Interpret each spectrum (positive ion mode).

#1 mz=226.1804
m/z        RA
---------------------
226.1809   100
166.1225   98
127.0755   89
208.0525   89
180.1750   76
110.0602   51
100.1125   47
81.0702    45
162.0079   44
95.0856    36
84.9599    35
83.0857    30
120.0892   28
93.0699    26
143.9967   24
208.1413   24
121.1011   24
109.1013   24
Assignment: Low-mass fragments fit 166.1225 C10H16NO+, 127.0755 C7H11O2+, 121.1011 C9H13+, 110.0602 C6H8NO+, 109.1013 C8H13+, 100.1125 C6H14N+, 95.0856 C7H11+, 93.0699 C7H9+, 83.0857 C6H11+, 81.0702 C6H9+. RT 7.4 min.

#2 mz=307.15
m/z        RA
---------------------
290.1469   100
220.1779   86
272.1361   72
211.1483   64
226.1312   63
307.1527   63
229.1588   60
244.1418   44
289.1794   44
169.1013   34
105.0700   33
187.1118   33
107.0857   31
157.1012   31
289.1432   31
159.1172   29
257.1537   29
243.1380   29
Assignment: Low-mass fragments fit 169.1013 C13H13+, 157.1012 C12H13+, 107.0857 C8H11+, 105.0700 C8H9+. RT 7.4 min.

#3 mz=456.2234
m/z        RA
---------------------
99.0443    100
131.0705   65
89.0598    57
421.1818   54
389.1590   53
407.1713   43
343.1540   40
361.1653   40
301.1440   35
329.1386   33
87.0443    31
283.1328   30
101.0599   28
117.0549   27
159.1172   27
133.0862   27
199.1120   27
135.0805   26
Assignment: Low-mass fragments fit 159.1172 C12H15+, 135.0805 C9H11O+, 133.0862 C6H13O3+, 131.0705 C6H11O3+, 117.0549 C5H9O3+, 101.0599 C5H9O2+, 99.0443 C5H7O2+, 89.0598 C4H9O2+, 87.0443 C4H7O2+. RT 7.3 min.

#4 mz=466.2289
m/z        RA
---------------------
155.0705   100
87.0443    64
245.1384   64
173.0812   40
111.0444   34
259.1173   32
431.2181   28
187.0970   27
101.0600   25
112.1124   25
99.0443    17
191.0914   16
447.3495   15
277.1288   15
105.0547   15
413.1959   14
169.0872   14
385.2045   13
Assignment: Low-mass fragments fit 173.0812 C8H13O4+, 155.0705 C8H11O3+, 112.1124 C7H14N+, 111.0444 C6H7O2+, 105.0547 C4H9O3+, 101.0600 C5H9O2+, 99.0443 C5H7O2+, 87.0443 C4H7O2+. RT 7.2 min.

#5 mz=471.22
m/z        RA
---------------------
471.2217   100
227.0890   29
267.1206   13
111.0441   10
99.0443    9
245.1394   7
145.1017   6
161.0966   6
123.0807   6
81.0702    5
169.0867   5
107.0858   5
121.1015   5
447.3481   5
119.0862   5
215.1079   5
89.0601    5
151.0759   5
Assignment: Low-mass fragments fit 151.0759 C9H11O2+, 145.1017 C11H13+, 123.0807 C8H11O+, 121.1015 C9H13+, 119.0862 C9H11+, 111.0441 C6H7O2+, 107.0858 C8H11+, 99.0443 C5H7O2+, 89.0601 C4H9O2+, 81.0702 C6H9+. RT 7.3 min.

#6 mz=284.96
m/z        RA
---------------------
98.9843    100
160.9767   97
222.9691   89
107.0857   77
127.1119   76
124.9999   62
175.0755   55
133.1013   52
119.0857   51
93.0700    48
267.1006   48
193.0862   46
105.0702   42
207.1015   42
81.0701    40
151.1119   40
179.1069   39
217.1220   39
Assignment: Low-mass fragments fit 81.0701 C6H9+. RT 7.4 min.

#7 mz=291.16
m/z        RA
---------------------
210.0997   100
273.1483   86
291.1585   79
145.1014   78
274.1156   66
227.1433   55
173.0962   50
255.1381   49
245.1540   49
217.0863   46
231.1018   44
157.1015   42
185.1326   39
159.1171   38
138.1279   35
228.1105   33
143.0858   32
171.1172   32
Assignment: Low-mass fragments fit 171.1172 C13H15+, 159.1171 C12H15+, 157.1015 C12H13+, 145.1014 C11H13+, 143.0858 C11H11+, 138.1279 C9H16N+. RT 7.2 min.

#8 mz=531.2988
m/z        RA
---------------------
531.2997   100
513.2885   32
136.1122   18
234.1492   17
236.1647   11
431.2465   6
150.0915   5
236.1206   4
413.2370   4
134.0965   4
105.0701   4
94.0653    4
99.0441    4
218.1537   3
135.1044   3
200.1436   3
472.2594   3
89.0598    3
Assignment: Low-mass fragments fit 150.0915 C9H12NO+, 136.1122 C9H14N+, 134.0965 C9H12N+, 105.0701 C8H9+, 99.0441 C5H7O2+, 94.0653 C6H8N+, 89.0598 C4H9O2+. RT 7.3 min.

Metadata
Source given for the study: environmental samples
MS platform: Q Exactive
This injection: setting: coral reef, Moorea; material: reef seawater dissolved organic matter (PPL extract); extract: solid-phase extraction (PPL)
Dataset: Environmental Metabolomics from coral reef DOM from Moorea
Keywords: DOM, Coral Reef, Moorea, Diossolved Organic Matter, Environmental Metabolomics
